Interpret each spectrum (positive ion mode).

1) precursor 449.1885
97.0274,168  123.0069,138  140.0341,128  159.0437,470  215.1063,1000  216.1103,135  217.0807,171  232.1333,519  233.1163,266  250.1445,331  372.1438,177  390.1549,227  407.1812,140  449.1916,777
Tentatively CC(=O)NC1CC(=O)OC1C(O)C(=O)NC(CC(C)C)C1Cc2cccc(O)c2C(=O)O1 or a related isomer (C22H28N2O8, [M+H]+). Estimated probability 0.52. It comes off at 412 s.
Structure candidates for C22H28N2O8 [M+H]+, most likely first: CC(=O)NC1CC(=O)OC1C(O)C(=O)NC(CC(C)C)C1Cc2cccc(O)c2C(=O)O1 0.42 | none of these 0.58
Assigned peaks: m/z 97.0274 C5H5O2+ | m/z 140.0341 C6H6NO3+ | m/z 159.0437 C10H7O2+ | m/z 215.1063 C14H15O2+ | m/z 217.0807 C8H13N2O5+ | m/z 232.1333 C14H18NO2+ | m/z 233.1163 C14H17O3+ | m/z 372.1438 C20H22NO6+ | m/z 390.1549 C20H24NO7+ | m/z 407.1812 C20H27N2O7+ | m/z 449.1916 C22H29N2O8+ precursor

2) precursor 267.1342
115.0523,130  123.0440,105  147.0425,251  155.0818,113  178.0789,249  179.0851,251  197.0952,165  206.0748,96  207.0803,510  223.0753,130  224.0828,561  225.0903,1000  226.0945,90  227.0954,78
Reads as calcium adduct ion (CaC15H24Na+). Estimated probability 0.63. It comes off at 404 s.

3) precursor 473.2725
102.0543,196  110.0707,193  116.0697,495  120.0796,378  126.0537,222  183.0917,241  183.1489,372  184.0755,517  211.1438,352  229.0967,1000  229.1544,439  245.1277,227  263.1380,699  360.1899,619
Small ions: 116.0697 C5H10NO2+, 102.0543 C4H8NO2+. It comes off at 322 s.

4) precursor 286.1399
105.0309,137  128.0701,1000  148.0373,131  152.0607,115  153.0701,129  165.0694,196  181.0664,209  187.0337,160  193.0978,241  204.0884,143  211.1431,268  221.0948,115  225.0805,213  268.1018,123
Tentative composition C17H20NO3+. A better scan would help confirm this. Estimated probability 0.83. It comes off at 430 s.
Assigned peaks: m/z 128.0701 C6H10NO2+ | m/z 148.0373 C8H6NO2+ | m/z 153.0701 C12H9+ | m/z 165.0694 C13H9+ | m/z 193.0978 C15H13+ | m/z 221.0948 C16H13O+

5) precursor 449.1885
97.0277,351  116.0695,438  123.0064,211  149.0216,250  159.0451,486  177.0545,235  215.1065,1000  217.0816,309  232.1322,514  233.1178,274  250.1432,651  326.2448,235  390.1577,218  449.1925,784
Tentative composition C22H29N2O8+. Estimated probability 0.58. It comes off at 397 s.
Structure candidates for C22H28N2O8 [M+H]+, most likely first: CC(=O)NC1CC(=O)OC1C(O)C(=O)NC(CC(C)C)C1Cc2cccc(O)c2C(=O)O1 0.38 | none of these 0.62
Assigned peaks: m/z 97.0277 C5H5O2+ | m/z 116.0695 C5H10NO2+ | m/z 149.0216 C8H5O3+ | m/z 177.0545 C10H9O3+ | m/z 215.1065 C14H15O2+ | m/z 217.0816 C8H13N2O5+ | m/z 232.1322 C14H18NO2+ | m/z 233.1178 C14H17O3+ | m/z 250.1432 C14H20NO3+ | m/z 449.1925 C22H29N2O8+ precursor

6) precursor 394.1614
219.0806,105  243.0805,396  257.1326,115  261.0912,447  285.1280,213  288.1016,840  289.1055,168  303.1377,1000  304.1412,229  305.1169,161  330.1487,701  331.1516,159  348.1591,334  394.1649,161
Neutral losses: CH2O2 to 348.1591, CH2O2 + H2O to 330.1487. Candidate ion formulas, none certain: C23H24NO5+ (97% of fragment height). If right, neutral C23H23NO5, [M+H]+. Under C23H24NO5+: peaks explained: 348.1591 C22H22NO3+, 330.1487 C22H20NO2+, 305.1169 C20H17O3+, 303.1377 C21H19O2+, 288.1016 C19H14NO2+, 285.1280 C21H17O+, 261.0912 C18H13O2+, 257.1326 C20H17+, 243.0805 C18H11O+, 219.0806 C16H11O+. It comes off at 420 s.

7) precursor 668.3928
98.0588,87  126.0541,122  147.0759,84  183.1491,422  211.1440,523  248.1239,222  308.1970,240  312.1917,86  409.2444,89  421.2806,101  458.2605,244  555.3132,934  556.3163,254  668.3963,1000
Tentatively CCC(C)C(N)C(=O)N1CCCC1C(=O)N1CCCC1C(=O)NC(CC(C)C)C(=O)NC(C(=O)NC(CCC(N)=O)C(=O)O)C(C)O or a related isomer (C31H53N7O9, [M+H]+). Estimated probability 0.52. It comes off at 274 s.
Structure candidates for C31H53N7O9 [M+H]+, most likely first: CCC(C)C(N)C(=O)N1CCCC1C(=O)N1CCCC1C(=O)NC(CC(C)C)C(=O)NC(C(=O)NC(CCC(N)=O)C(=O)O)C(C)O 0.24 | none of these 0.76
Assigned peaks: m/z 98.0588 C5H8NO+ | m/z 126.0541 C6H8NO2+ | m/z 147.0759 C5H11N2O3+ | m/z 183.1491 C10H19N2O+ | m/z 211.1440 C11H19N2O2+ | m/z 668.3963 C31H54N7O9+ precursor

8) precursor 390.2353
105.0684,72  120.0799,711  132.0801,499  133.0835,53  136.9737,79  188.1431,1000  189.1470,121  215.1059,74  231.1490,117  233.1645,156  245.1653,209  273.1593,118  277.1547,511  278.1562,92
Tentative composition C21H32N3O4+. Estimated probability 0.78. It comes off at 415 s.
Assigned peaks: m/z 105.0684 C8H9+ | m/z 132.0801 C9H10N+ | m/z 188.1431 C13H18N+ | m/z 215.1059 C14H15O2+ | m/z 231.1490 C14H19N2O+ | m/z 233.1645 C14H21N2O+ | m/z 245.1653 C15H21N2O+ | m/z 273.1593 C16H21N2O2+

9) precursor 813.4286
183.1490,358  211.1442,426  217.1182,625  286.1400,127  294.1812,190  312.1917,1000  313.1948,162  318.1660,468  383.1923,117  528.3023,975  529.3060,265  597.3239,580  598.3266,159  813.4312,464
Likely formula C36H60N8O13 ([M+H]+, ion C36H61N8O13+). Estimated probability 0.81. It comes off at 272 s.
Assigned peaks: m/z 183.1490 C10H19N2O+ | m/z 211.1442 C11H19N2O2+ | m/z 813.4312 C36H61N8O13+ precursor

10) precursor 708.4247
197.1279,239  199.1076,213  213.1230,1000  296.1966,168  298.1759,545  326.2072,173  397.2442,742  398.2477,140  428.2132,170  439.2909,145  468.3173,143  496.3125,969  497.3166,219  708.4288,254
[M+H]+ of C34H57N7O9; probably CC(C)C(NC(=O)C(NC(=O)C1CCCN1C(=O)C(N)C(C)O)C(C)C)C(=O)NC(C(=O)N1CCCC1C(=O)N1CCCC1C(=O)O)C(C)C or a near isomer. Class: Polypeptides. Estimated probability 0.77. It comes off at 294 s.
Structure candidates for C34H57N7O9 [M+H]+, most likely first: CC(C)C(NC(=O)C(NC(=O)C1CCCN1C(=O)C(N)C(C)O)C(C)C)C(=O)NC(C(=O)N1CCCC1C(=O)N1CCCC1C(=O)O)C(C)C 0.77 | none of these 0.23
Assigned peaks: m/z 197.1279 C10H17N2O2+ | m/z 199.1076 C9H15N2O3+ | m/z 213.1230 C10H17N2O3+ | m/z 708.4288 C34H58N7O9+ precursor

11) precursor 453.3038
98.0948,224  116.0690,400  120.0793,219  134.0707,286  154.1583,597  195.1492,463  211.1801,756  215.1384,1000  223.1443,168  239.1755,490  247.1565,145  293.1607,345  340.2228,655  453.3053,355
Likely formula C23H40N4O5 ([M+H]+, ion C23H41N4O5+). Estimated probability 0.73. It comes off at 340 s.
Assigned peaks: m/z 98.0948 C6H12N+ | m/z 116.0690 C5H10NO2+ | m/z 134.0707 C7H8N3+ | m/z 154.1583 C10H20N+ | m/z 195.1492 C11H19N2O+ | m/z 211.1801 C12H23N2O+ | m/z 215.1384 C10H19N2O3+ | m/z 247.1565 C13H19N4O+ | m/z 293.1607 C14H21N4O3+ | m/z 453.3053 C23H41N4O5+ precursor

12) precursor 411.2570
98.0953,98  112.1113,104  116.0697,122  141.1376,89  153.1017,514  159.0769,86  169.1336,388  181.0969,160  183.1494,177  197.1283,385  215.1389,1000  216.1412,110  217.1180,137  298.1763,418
Likely formula C20H34N4O5 ([M+H]+, ion C20H35N4O5+). Estimated probability 0.84. It comes off at 270 s.
Assigned peaks: m/z 98.0953 C6H12N+ | m/z 112.1113 C7H14N+ | m/z 116.0697 C5H10NO2+ | m/z 141.1376 C8H17N2+ | m/z 153.1017 C8H13N2O+ | m/z 159.0769 C6H11N2O3+ | m/z 169.1336 C9H17N2O+ | m/z 181.0969 C9H13N2O2+ | m/z 183.1494 C10H19N2O+ | m/z 197.1283 C10H17N2O2+ | m/z 215.1389 C10H19N2O3+ | m/z 217.1180 C9H17N2O4+

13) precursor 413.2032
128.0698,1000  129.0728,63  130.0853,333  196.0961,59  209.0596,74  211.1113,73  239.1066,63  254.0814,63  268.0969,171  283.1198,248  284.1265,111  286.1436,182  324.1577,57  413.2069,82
Candidate ion formulas, none certain: C23H29N2O5+ (96% of fragment height). If right, neutral C23H28N2O5, [M+H]+. Under C23H29N2O5+: main product ions: 324.1577 C20H22NO3+, 286.1436 C17H20NO3+, 284.1265 C17H18NO3+, 283.1198 C20H15N2+, 268.0969 C16H14NO3+, 254.0814 C15H12NO3+, 239.1066 C16H15O2+, 211.1113 C15H15O+, 209.0596 C14H9O2+, 196.0961 C10H14NO3+, 130.0853 C6H12NO2+, 128.0698 C6H10NO2+. It comes off at 453 s.

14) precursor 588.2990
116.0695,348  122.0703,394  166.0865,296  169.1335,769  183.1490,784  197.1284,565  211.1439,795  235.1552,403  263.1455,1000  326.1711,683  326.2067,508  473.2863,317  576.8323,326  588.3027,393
Tentatively CC(C)C(NC(=O)C1CCCN1)C(=O)NC(CCC(=O)O)C(=O)N1CCCC1C(=O)NC(Cc1ccccc1)C(=O)O or a related isomer (C29H41N5O8, [M+H]+). Estimated probability 0.50. It comes off at 298 s.
Structure candidates for C29H41N5O8 [M+H]+, most likely first: CC(C)C(NC(=O)C1CCCN1)C(=O)NC(CCC(=O)O)C(=O)N1CCCC1C(=O)NC(Cc1ccccc1)C(=O)O 0.12 | none of these 0.88
Assigned peaks: m/z 116.0695 C5H10NO2+ | m/z 122.0703 C6H8N3+ | m/z 166.0865 C9H12NO2+ | m/z 169.1335 C9H17N2O+ | m/z 183.1490 C10H19N2O+ | m/z 197.1284 C10H17N2O2+ | m/z 211.1439 C11H19N2O2+ | m/z 263.1455 C12H23O6+ | m/z 588.3027 C29H42N5O8+ precursor

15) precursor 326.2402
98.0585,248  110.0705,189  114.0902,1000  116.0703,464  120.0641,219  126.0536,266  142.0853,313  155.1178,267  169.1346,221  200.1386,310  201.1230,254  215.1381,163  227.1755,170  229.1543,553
Small ions: 120.0641 C4H10NO3+, 116.0703 C5H10NO2+. Candidate ion formulas, none certain: C17H32N3O3+ (91% of fragment height). It comes off at 306 s.

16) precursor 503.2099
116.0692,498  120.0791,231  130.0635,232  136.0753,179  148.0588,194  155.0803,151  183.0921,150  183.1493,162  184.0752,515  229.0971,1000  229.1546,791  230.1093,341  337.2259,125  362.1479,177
Small ions: 116.0692 C5H10NO2+. It comes off at 335 s.

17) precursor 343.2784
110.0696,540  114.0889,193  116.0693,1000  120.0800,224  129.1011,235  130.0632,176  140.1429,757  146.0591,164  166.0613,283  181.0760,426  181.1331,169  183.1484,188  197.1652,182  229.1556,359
Tentative composition C16H35N6O2+. A better scan would help confirm this. Estimated probability 0.75. It comes off at 300 s.
Assigned peaks: m/z 110.0696 C5H8N3+ | m/z 116.0693 C5H10NO2+ | m/z 129.1011 C6H13N2O+ | m/z 130.0632 C9H8N+ | m/z 140.1429 C9H18N+ | m/z 146.0591 C9H8NO+ | m/z 166.0613 C7H8N3O2+ | m/z 181.0760 C12H9N2+ | m/z 181.1331 C10H17N2O+ | m/z 183.1484 C10H19N2O+ | m/z 197.1652 C11H21N2O+

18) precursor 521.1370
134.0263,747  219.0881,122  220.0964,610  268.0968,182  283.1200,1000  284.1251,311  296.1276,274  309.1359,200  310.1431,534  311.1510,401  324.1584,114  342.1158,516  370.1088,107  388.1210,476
Candidate ion formulas, none certain: C15H31N4O12P2+ (100% of fragment height). It comes off at 455 s.

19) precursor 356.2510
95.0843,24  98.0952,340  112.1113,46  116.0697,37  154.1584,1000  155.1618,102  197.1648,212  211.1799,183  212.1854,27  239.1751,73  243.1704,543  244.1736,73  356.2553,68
Likely formula C18H33N3O4 ([M+H]+, ion C18H34N3O4+). A better scan would help confirm this. Estimated probability 0.75. It comes off at 339 s.
Assigned peaks: m/z 98.0952 C6H12N+ | m/z 112.1113 C7H14N+ | m/z 154.1584 C10H20N+ | m/z 197.1648 C11H21N2O+ | m/z 211.1799 C12H23N2O+ | m/z 239.1751 C13H23N2O2+ | m/z 356.2553 C18H34N3O4+ precursor

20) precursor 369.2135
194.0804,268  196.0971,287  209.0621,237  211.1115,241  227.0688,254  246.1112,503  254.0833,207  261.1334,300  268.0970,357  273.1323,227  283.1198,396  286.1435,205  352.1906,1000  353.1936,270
Tentative composition C22H29N2O3+. A better scan would help confirm this. Estimated probability 0.78. It comes off at 470 s.
Structure candidates for C22H25NO3 [M+NH4]+, most likely first: Tamibarotene, CC1(C)CCC(C)(C)c2cc(NC(=O)c3ccc(C(=O)O)cc3)ccc21 0.25 | none of these 0.75
Assigned peaks: m/z 194.0804 C10H12NO3+ | m/z 196.0971 C10H14NO3+ | m/z 211.1115 C15H15O+ | m/z 227.0688 C14H11O3+ | m/z 246.1112 C14H16NO3+ | m/z 268.0970 C16H14NO3+ | m/z 286.1435 C17H20NO3+ | m/z 352.1906 C22H26NO3+

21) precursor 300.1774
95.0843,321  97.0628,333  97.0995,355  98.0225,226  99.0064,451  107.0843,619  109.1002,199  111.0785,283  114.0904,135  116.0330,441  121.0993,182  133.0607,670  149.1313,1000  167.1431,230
Tentative composition C15H26NO5+. A better scan would help confirm this. Estimated probability 0.77. It comes off at 422 s.
Assigned peaks: m/z 95.0843 C7H11+ | m/z 97.0628 C6H9O+ | m/z 97.0995 C7H13+ | m/z 98.0225 C4H4NO2+ | m/z 99.0064 C4H3O3+ | m/z 107.0843 C8H11+ | m/z 109.1002 C8H13+ | m/z 111.0785 C7H11O+ | m/z 114.0904 C6H12NO+ | m/z 116.0330 C4H6NO3+ | m/z 121.0993 C9H13+ | m/z 149.1313 C11H17+ | m/z 167.1431 C11H19O+

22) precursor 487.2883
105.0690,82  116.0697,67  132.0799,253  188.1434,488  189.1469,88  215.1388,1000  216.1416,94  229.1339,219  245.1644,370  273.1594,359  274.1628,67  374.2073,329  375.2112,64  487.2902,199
Likely formula C26H38N4O5 ([M+H]+, ion C26H39N4O5+). Estimated probability 0.77. It comes off at 390 s.
Assigned peaks: m/z 105.0690 C8H9+ | m/z 116.0697 C5H10NO2+ | m/z 132.0799 C9H10N+ | m/z 188.1434 C13H18N+ | m/z 215.1388 C10H19N2O3+ | m/z 229.1339 C14H17N2O+ | m/z 245.1644 C15H21N2O+ | m/z 273.1594 C16H21N2O2+ | m/z 487.2902 C26H39N4O5+ precursor

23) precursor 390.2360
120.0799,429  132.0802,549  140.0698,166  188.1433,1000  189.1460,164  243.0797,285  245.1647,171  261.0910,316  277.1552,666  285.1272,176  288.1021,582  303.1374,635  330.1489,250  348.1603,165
Reads as metal adduct ion. Estimated probability 0.52. It comes off at 418 s.

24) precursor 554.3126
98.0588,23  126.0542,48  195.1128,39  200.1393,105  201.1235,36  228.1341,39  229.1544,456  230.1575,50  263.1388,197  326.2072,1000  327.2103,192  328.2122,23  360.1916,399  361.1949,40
Likely formula C26H43N5O8 ([M+H]+, ion C26H44N5O8+). A better scan would help confirm this. Estimated probability 0.86. It comes off at 318 s.
Structure candidates for C26H43N5O8 [M+H]+, most likely first: CCC(C)C(NC(=O)C1CCCN1C(=O)C1CCCN1C(=O)C(NC(=O)C(N)CC(=O)O)C(C)CC)C(=O)O (in silico) 0.07 | CCC(C)C(NC(=O)C(N)CC(=O)O)C(=O)N1CCCC1C(=O)N1CCCC1C(=O)NC(CC(C)C)C(=O)O (in silico) 0.03 | none of these 0.90
Assigned peaks: m/z 126.0542 C6H8NO2+ | m/z 200.1393 C9H18N3O2+ | m/z 229.1544 C11H21N2O3+

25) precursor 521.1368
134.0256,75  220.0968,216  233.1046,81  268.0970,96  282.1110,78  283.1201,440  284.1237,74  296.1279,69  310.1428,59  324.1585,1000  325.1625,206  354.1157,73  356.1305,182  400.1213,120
Candidate ion formulas, none certain: C23H25N2O12+ (96% of fragment height); C15H31N4O12P2+ (100% of fragment height). It comes off at 452 s.

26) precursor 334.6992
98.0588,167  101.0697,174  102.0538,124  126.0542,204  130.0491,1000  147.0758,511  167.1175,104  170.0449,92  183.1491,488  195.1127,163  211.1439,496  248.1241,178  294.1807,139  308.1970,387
Small ions: 102.0538 C4H8NO2+, 101.0697 C4H9N2O+. It comes off at 275 s.

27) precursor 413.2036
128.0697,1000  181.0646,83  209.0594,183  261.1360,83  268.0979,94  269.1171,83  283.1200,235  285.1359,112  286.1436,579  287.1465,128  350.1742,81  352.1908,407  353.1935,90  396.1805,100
Tentative composition C23H29N2O5+. Estimated probability 0.81. It comes off at 434 s.
Assigned peaks: m/z 128.0697 C6H10NO2+ | m/z 181.0646 C13H9O+ | m/z 209.0594 C14H9O2+ | m/z 261.1360 C18H17N2+ | m/z 268.0979 C16H14NO3+ | m/z 269.1171 C17H17O3+ | m/z 283.1200 C20H15N2+ | m/z 285.1359 C20H17N2+ | m/z 286.1436 C17H20NO3+ | m/z 350.1742 C22H24NO3+ | m/z 352.1908 C22H26NO3+ | m/z 396.1805 C23H26NO5+

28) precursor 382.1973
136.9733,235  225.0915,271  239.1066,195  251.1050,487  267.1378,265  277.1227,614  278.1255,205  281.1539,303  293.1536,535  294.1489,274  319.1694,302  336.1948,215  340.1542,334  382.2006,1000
Neutral losses: CH2O2 to 336.1948. Candidate ion formulas, none certain: C23H28NO4+ (95% of fragment height). If right, neutral C23H27NO4, [M+H]+. Under C23H28NO4+: peaks explained: 340.1542 C20H22NO4+, 336.1948 C22H26NO2+, 319.1694 C22H23O2+, 294.1489 C19H20NO2+, 293.1536 C20H21O2+, 281.1539 C19H21O2+, 277.1227 C19H17O2+, 267.1378 C18H19O2+, 251.1050 C17H15O2+, 239.1066 C16H15O2+, 225.0915 C15H13O2+. It comes off at 410 s.

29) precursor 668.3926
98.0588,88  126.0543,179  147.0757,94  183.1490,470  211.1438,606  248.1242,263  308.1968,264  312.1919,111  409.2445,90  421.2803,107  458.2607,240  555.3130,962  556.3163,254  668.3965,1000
Tentatively CCC(C)C(N)C(=O)N1CCCC1C(=O)N1CCCC1C(=O)NC(CC(C)C)C(=O)NC(C(=O)NC(CCC(N)=O)C(=O)O)C(C)O or a related isomer (C31H53N7O9, [M+H]+). Estimated probability 0.52. It comes off at 269 s.
Structure candidates for C31H53N7O9 [M+H]+, most likely first: CCC(C)C(N)C(=O)N1CCCC1C(=O)N1CCCC1C(=O)NC(CC(C)C)C(=O)NC(C(=O)NC(CCC(N)=O)C(=O)O)C(C)O 0.37 | CCC(C)C(N)C(=O)N1CCCC1C(=O)N1CCCC1C(=O)NC(C(=O)NC(C(=O)NC(CCC(N)=O)C(=O)O)C(C)O)C(C)CC (in silico) 0.03 | none of these 0.60
Assigned peaks: m/z 98.0588 C5H8NO+ | m/z 126.0543 C6H8NO2+ | m/z 147.0757 C5H11N2O3+ | m/z 183.1490 C10H19N2O+ | m/z 211.1438 C11H19N2O2+ | m/z 668.3965 C31H54N7O9+ precursor

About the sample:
Organism or sample type: Photorhabdus or Xenorhabdus
Mass spectrometer: impact
Preparation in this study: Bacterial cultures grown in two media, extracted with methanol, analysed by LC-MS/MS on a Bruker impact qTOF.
This injection: material: bacterial culture extract; extract: methanol; method: Bruker impact qTOF LC-MS/MS
Data set: PhotoXeno Thai screen
